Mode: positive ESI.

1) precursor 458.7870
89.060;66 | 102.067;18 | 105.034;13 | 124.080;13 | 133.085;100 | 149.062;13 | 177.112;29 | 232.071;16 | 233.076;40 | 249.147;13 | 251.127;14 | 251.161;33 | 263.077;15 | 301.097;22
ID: Small ions: 89.060 C4H9O2+. Commonly read as 89.060 (polyethylene glycol unit), though other structures fit. Elutes at 3.8 min.

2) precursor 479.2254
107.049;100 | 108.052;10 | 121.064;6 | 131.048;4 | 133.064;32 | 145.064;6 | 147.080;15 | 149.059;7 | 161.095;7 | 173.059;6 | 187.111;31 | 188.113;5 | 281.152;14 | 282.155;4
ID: [M+H]+ of C25H34O9; a weak lead is OCC1OC(OC(CCc2ccc(O)cc2)CC(O)CCc2ccc(O)cc2)C(O)C(O)C1O or something close to it. Elutes at 3.6 min.
Peaks: m/z 281.152 C19H21O2+ | m/z 187.111 C13H15O+ | m/z 173.059 C11H9O2+ | m/z 161.095 C11H13O+ | m/z 149.059 C9H9O2+ | m/z 147.080 C10H11O+ | m/z 145.064 C10H9O+ | m/z 133.064 C9H9O+ | m/z 131.048 C9H7O+ | m/z 121.064 C8H9O+ | m/z 107.049 C7H7O+
Structure candidates for C25H34O9 [M+H]+, most likely first: OCC1OC(OC(CCc2ccc(O)cc2)CC(O)CCc2ccc(O)cc2)C(O)C(O)C1O: 0.60 | OCC1OC(OC(CCCCc2ccc(O)c(O)c2)CCc2ccc(O)cc2)C(O)C(O)C1O: 0.05 | none of these: 0.35

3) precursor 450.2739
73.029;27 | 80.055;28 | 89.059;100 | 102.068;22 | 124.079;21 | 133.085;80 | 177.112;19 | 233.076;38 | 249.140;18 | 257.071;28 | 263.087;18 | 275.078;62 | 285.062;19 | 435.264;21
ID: Small ions: 89.059 C4H9O2+, 73.029 C3H5O2+. Commonly read as 89.059 (polyethylene glycol unit), though other structures fit. Elutes at 3.8 min.

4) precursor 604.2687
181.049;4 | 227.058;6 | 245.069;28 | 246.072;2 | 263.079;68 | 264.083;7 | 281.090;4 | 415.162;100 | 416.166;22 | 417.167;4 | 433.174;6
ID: C30H39N5NaO7+; most likely C30H39N5O7 as [M+Na]+. No structure assigned. Another ion of the same compound would help confirm this. Elutes at 3.5 min.

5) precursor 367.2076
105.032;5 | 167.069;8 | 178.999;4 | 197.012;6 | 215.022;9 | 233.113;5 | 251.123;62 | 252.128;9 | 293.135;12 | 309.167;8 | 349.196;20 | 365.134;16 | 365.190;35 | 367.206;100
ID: Best ion formula, uncertain: C18H32NaO6+. Elutes at 3.8 min.
Peaks: m/z 367.206 C18H32NaO6+ (precursor) | m/z 349.196 C18H30NaO5+ | m/z 293.135 C14H22NaO5+ | m/z 251.123 C12H20NaO4+ | m/z 233.113 C12H18NaO3+

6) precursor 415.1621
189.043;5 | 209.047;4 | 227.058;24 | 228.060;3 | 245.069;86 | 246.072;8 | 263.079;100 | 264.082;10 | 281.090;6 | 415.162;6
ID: Best ion formula, uncertain: C19H27O10+. May be an in-source fragment. Much of the strong signal is not assigned to this ion. Elutes at 3.5 min.

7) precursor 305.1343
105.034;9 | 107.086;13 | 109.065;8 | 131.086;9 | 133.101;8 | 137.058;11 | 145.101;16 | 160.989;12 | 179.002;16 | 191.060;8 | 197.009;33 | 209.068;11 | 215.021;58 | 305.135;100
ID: Best ion formula, uncertain: C15H22NaO5+. This scan alone may not settle the call. Elutes at 3.8 min.

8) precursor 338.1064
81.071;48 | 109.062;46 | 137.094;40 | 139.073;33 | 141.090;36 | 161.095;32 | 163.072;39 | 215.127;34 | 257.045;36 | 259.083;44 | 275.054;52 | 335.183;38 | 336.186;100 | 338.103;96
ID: Small ions: 81.071 C6H9+. Elutes at 4.0 min.

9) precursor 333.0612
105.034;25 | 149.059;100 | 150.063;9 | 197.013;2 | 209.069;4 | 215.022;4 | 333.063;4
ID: Likely Sulfadimethoxine, COc1cc(NS(=O)(=O)c2ccc(N)cc2)nc(OC)n1 (C12H14N4O4S, [M+Na]+). Another ion of the same compound would help confirm this. Elutes at 3.9 min.
Peaks: m/z 333.063 C12H14N4NaO4S+ (precursor) | m/z 149.059 C9H9O2+ | m/z 105.034 C7H5O+

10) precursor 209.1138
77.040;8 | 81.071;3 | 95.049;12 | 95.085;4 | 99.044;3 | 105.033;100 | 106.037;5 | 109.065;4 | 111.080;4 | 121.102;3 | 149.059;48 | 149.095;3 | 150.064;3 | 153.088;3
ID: Best ion formula, uncertain: C10H18NaO3+. The call may need more than this one scan. Elutes at 4.0 min.

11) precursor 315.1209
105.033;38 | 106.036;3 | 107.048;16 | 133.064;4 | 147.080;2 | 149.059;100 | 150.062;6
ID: [M+H]+ of C18H18O5; best candidate, uncertain: Diethylene glycol dibenzoate, O=C(OCCOCCOC(=O)c1ccccc1)c1ccccc1. Elutes at 3.9 min.
Peaks: m/z 149.059 C9H9O2+ | m/z 133.064 C9H9O+ | m/z 107.048 C7H7O+ | m/z 105.033 C7H5O+
Structure candidates for C18H18O5 [M+H]+, most likely first: Diethylene glycol dibenzoate, O=C(OCCOCCOC(=O)c1ccccc1)c1ccccc1: 0.55 | none of these: 0.45

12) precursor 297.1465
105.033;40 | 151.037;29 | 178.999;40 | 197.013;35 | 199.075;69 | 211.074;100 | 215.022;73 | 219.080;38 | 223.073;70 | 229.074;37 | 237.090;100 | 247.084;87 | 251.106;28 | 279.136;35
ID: C19H21O3+; most likely C19H20O3 as [M+H]+. No structure assigned. Elutes at 3.8 min.
Peaks: m/z 279.136 C19H19O2+ | m/z 251.106 C17H15O2+ | m/z 237.090 C16H13O2+ | m/z 223.073 C15H11O2+ | m/z 219.080 C16H11O+ | m/z 211.074 C14H11O2+ | m/z 199.075 C13H11O2+ | m/z 151.037 C8H7O3+ | m/z 105.033 C7H5O+
Structure candidates, most likely first: acerogenin E, O=C1CCCCc2ccc(O)c(c2)-c2cc(ccc2O)CC1 as [M+H]+: 0.09 | Oc1ccc2cc1-c1cc(ccc1O)CCC(O)CC(O)CC2 as [M+H-H2O]+: 0.04 | none of these: 0.87

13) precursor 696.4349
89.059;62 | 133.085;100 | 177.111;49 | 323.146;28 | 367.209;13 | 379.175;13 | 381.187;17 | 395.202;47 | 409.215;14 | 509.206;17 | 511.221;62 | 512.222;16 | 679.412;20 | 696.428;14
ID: Likely HO-PEG15-OH, OCCOCCOCCOCCOCCOCCOCCOCCOCCOCCOCCOCCOCCOCCOCCO or a close isomer (C30H62O16, [M+NH4]+). Elutes at 3.6 min.
Peaks: m/z 696.428 C30H66NO16+ (precursor) | m/z 679.412 C30H63O16+ | m/z 511.221 C18H39O16+ | m/z 379.175 C20H27O7+ | m/z 177.111 C8H17O4+ | m/z 133.085 C6H13O3+ | m/z 89.059 C4H9O2+
Structure candidates for C30H62O16 [M+NH4]+, most likely first: HO-PEG15-OH, OCCOCCOCCOCCOCCOCCOCCOCCOCCOCCOCCOCCOCCOCCOCCO: 0.41 | none of these: 0.59

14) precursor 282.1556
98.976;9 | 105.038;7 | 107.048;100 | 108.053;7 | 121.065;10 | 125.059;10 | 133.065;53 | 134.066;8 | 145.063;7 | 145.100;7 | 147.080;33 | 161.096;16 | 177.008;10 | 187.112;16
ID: No confident match or formula. Elutes at 3.6 min.

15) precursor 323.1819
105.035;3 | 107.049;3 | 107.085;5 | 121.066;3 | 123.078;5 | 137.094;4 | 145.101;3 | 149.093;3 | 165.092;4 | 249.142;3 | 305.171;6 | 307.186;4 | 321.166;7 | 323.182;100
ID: Best ion formula, uncertain: C18H27O5+. This scan alone may not settle the call. Elutes at 4.1 min.
Peaks: m/z 323.182 C18H27O5+ (precursor) | m/z 305.171 C18H25O4+ | m/z 165.092 C10H13O2+ | m/z 145.101 C11H13+ | m/z 137.094 C9H13O+ | m/z 121.066 C8H9O+ | m/z 107.085 C8H11+ | m/z 107.049 C7H7O+ | m/z 105.035 C7H5O+

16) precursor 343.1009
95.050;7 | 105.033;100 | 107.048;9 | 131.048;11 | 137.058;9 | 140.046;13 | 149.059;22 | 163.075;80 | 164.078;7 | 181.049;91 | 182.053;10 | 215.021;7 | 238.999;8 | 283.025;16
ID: [M+H-H2O]+ of C15H20O10; a weak lead is COc1cc(C(=O)OCC2OC(O)C(O)C(O)C2O)cc(OC)c1O or something close to it. This scan alone may not settle the call. Elutes at 3.7 min.
Peaks: m/z 181.049 C9H9O4+ | m/z 163.075 C10H11O2+ | m/z 149.059 C9H9O2+ | m/z 137.058 C8H9O2+ | m/z 131.048 C9H7O+ | m/z 107.048 C7H7O+ | m/z 105.033 C7H5O+ | m/z 95.050 C6H7O+
Structure candidates for C15H20O10 [M+H-H2O]+, most likely first: COc1cc(C(=O)OCC2OC(O)C(O)C(O)C2O)cc(OC)c1O: 0.24 | Benzoic acid + 1O, 2MeO, O-Hex, COc1cc(C(=O)OC2OC(CO)C(O)C(O)C2O)cc(OC)c1O: 0.07 | COc1cc(C(=O)OC2C(O)OC(CO)C(O)C2O)cc(OC)c1O: 0.04 | COc1cc(C(=O)OC2C(O)C(O)OC(CO)C2O)cc(OC)c1O (in silico): 0.03 | none of these: 0.62

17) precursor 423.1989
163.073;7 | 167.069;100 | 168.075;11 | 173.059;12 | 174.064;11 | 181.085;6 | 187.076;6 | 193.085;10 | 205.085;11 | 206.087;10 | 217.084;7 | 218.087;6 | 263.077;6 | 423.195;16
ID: [M+H]+ of C22H30O8; best candidate, uncertain: 5,5'-Dimethoxysecoisolariciresinol, COc1cc(CC(CO)C(CO)Cc2cc(OC)c(O)c(OC)c2)cc(OC)c1O. Elutes at 3.5 min.
Peaks: m/z 263.077 C10H15O8+ | m/z 217.084 C13H13O3+ | m/z 205.085 C12H13O3+ | m/z 193.085 C11H13O3+ | m/z 187.076 C12H11O2+ | m/z 181.085 C10H13O3+ | m/z 173.059 C11H9O2+ | m/z 167.069 C9H11O3+ | m/z 163.073 C10H11O2+
Structure candidates for C22H30O8 [M+H]+, most likely first: 5,5'-Dimethoxysecoisolariciresinol, COc1cc(CC(CO)C(CO)Cc2cc(OC)c(O)c(OC)c2)cc(OC)c1O: 0.56 | COc1cc(CC(O)C(O)CC(O)CCc2cc(OC)c(O)c(OC)c2)ccc1O: 0.04 | none of these: 0.40

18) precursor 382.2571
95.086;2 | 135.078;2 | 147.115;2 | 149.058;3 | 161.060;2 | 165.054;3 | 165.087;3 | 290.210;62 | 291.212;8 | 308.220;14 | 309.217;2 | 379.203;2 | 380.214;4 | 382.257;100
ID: C21H36NO5+; most likely C21H35NO5 as [M+H]+. No structure assigned. Elutes at 4.1 min.
Peaks: m/z 382.257 C21H36NO5+ (precursor) | m/z 308.220 C18H30NO3+ | m/z 290.210 C18H28NO2+ | m/z 165.054 C9H9O3+ | m/z 149.058 C9H9O2+

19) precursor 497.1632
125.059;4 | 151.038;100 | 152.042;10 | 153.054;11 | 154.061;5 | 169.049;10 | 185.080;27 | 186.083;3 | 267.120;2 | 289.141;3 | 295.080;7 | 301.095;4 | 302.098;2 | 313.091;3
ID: [M+H]+ of C23H28O12; a weak lead is COc1cc(C(=O)OCC2OC(Oc3cc(OC)c(OC)c(OC)c3)C(O)C(O)C2O)ccc1O or something close to it. Likely class: Tannins. Elutes at 3.8 min.
Peaks: m/z 295.080 C14H15O7+ | m/z 185.080 C9H13O4+ | m/z 169.049 C8H9O4+ | m/z 153.054 C8H9O3+ | m/z 151.038 C8H7O3+ | m/z 125.059 C7H9O2+
Structure candidates for C23H28O12 [M+H]+, most likely first: COc1cc(C(=O)OCC2OC(Oc3cc(OC)c(OC)c(OC)c3)C(O)C(O)C2O)ccc1O: 0.52 | none of these: 0.48

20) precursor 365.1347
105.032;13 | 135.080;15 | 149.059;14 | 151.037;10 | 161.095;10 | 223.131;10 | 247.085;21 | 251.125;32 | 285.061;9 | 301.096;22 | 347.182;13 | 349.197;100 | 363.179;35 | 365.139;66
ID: Best ion formula, uncertain: C20H22NaO5+. This scan alone may not settle the call. Elutes at 3.8 min.

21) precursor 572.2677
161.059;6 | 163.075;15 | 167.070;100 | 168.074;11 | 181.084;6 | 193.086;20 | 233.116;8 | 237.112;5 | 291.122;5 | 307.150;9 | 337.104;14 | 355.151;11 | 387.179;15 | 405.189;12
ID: [M+NH4]+ of C27H38O12; a weak lead is Ssioriside, COc1cc(CC(CO)C(COC2OCC(O)C(O)C2O)Cc2cc(OC)c(O)c(OC)c2)cc(OC)c1O or something close to it. Elutes at 3.5 min.
Peaks: m/z 405.189 C22H29O7+ | m/z 307.150 C24H19+ | m/z 291.122 C16H19O5+ | m/z 237.112 C13H17O4+ | m/z 233.116 C14H17O3+ | m/z 193.086 C11H13O3+ | m/z 181.084 C10H13O3+ | m/z 167.070 C9H11O3+ | m/z 163.075 C10H11O2+ | m/z 161.059 C10H9O2+
Structure candidates for C27H38O12 [M+NH4]+, most likely first: Ssioriside, COc1cc(CC(CO)C(COC2OCC(O)C(O)C2O)Cc2cc(OC)c(O)c(OC)c2)cc(OC)c1O: 0.62 | none of these: 0.38

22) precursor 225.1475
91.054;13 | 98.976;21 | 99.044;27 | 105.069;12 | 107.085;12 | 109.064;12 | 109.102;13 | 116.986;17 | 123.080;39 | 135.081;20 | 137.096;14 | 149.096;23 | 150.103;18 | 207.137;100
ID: Composition C13H21O3+; not identified further. This scan alone may not settle the call. Elutes at 3.6 min.
Peaks: m/z 207.137 C13H19O2+ | m/z 149.096 C10H13O+ | m/z 137.096 C9H13O+ | m/z 135.081 C9H11O+ | m/z 123.080 C8H11O+ | m/z 109.102 C8H13+ | m/z 109.064 C7H9O+ | m/z 107.085 C8H11+ | m/z 105.069 C8H9+ | m/z 99.044 C5H7O2+ | m/z 91.054 C7H7+

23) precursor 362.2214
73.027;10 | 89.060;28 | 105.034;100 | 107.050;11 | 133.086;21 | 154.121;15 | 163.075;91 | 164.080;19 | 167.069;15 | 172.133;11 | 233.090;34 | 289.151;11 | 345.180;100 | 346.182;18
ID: Small ions: 89.060 C4H9O2+, 73.027 C3H5O2+. Commonly read as 89.060 (polyethylene glycol unit), though other structures fit. Elutes at 3.6 min.

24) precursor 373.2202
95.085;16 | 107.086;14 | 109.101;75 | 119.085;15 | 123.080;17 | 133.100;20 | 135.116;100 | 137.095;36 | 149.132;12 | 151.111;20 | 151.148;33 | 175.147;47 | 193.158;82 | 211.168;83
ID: C19H33O7+; most likely C19H32O7 as [M+H]+. No structure assigned. Elutes at 3.6 min.
Peaks: m/z 211.168 C13H23O2+ | m/z 193.158 C13H21O+ | m/z 175.147 C13H19+ | m/z 151.148 C11H19+ | m/z 151.111 C10H15O+ | m/z 149.132 C11H17+ | m/z 137.095 C9H13O+ | m/z 135.116 C10H15+ | m/z 133.100 C10H13+ | m/z 123.080 C8H11O+ | m/z 119.085 C9H11+ | m/z 109.101 C8H13+ | m/z 107.086 C8H11+ | m/z 95.085 C7H11+
Structure candidates for C19H32O7 [M+H]+, most likely first: CC1=CC(=O)CC(C)(C)C1CCC(C)OC1OC(CO)C(O)C(O)C1O: 0.12 | none of these: 0.88

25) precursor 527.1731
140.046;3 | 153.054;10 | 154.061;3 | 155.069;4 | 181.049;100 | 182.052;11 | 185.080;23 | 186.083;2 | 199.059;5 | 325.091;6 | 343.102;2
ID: [M+H]+ of C24H30O13; a weak lead is COc1cc(C(=O)OCC2OC(Oc3cc(OC)c(OC)c(OC)c3)C(O)C(O)C2O)cc(OC)c1O or something close to it. Likely class: Tannins. Elutes at 3.7 min.
Peaks: m/z 325.091 C15H17O8+ | m/z 199.059 C9H11O5+ | m/z 185.080 C9H13O4+ | m/z 181.049 C9H9O4+ | m/z 153.054 C8H9O3+
Structure candidates for C24H30O13 [M+H]+, most likely first: COc1cc(C(=O)OCC2OC(Oc3cc(OC)c(OC)c(OC)c3)C(O)C(O)C2O)cc(OC)c1O: 0.12 | COc1cc(OC)c(OC2OC(COC(=O)c3cc(OC)c(O)c(OC)c3)C(O)C(O)C2O)c(OC)c1 (in silico): 0.04 | none of these: 0.84

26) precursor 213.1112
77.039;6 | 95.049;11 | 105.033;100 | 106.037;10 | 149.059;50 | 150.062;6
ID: Best ion formula, uncertain: C11H17O4+. This scan alone may not settle the call. Elutes at 3.7 min.
Peaks: m/z 149.059 C9H9O2+ | m/z 105.033 C7H5O+ | m/z 95.049 C6H7O+ | m/z 77.039 C6H5+

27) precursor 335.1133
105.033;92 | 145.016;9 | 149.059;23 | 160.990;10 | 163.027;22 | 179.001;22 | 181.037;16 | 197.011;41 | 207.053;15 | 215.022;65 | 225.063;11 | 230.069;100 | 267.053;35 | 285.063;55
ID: Reads as metal adduct ion. Elutes at 3.7 min.

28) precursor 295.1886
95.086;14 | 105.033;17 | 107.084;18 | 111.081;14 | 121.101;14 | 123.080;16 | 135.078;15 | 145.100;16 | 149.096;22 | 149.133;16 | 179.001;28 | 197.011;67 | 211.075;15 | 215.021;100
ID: C17H27O4+; most likely C17H26O4 as [M+H]+. No structure assigned. This scan alone may not settle the call. Elutes at 3.9 min.
Peaks: m/z 149.133 C11H17+ | m/z 149.096 C10H13O+ | m/z 145.100 C11H13+ | m/z 135.078 C9H11O+ | m/z 123.080 C8H11O+ | m/z 121.101 C9H13+ | m/z 111.081 C7H11O+ | m/z 107.084 C8H11+ | m/z 105.033 C7H5O+ | m/z 95.086 C7H11+

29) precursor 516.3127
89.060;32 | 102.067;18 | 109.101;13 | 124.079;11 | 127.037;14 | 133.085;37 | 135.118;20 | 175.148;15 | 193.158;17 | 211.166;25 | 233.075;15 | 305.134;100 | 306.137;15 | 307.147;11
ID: Best ion formula, uncertain: C26H46NO9+. This scan alone may not settle the call. Much of the strong signal is not assigned to this ion. Elutes at 4.0 min.

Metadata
Species: Homo sapiens
Instrument: maXis
Preparation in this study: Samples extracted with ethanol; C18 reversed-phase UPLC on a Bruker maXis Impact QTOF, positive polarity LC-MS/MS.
Material: oral cavity swab
Clinical group: healthy late preterm infant
Method: C18 RP-UPLC maXis Impact positive mode
Tags: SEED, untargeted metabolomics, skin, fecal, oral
